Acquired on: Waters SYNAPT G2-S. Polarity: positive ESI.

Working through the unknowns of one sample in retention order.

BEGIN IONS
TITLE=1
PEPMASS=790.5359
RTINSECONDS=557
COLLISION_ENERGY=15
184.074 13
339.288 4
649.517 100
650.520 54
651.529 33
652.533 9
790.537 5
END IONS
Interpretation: The ion is C45H77NO8P+.

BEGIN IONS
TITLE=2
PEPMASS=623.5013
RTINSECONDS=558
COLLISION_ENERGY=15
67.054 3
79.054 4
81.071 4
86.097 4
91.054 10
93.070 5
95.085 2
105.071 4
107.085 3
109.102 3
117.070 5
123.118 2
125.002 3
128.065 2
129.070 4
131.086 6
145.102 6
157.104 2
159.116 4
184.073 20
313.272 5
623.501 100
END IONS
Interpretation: No confident match or formula.

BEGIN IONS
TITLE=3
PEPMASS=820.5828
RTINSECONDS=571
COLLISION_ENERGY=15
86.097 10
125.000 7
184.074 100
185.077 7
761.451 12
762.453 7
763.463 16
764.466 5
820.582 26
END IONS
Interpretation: Ion formula probably C47H83NO8P+.
Fragment ions: m/z 820.582 C47H83NO8P+ (precursor); m/z 184.074 C5H15NO4P+; m/z 125.000 C2H6O4P+; m/z 86.097 C5H12N+
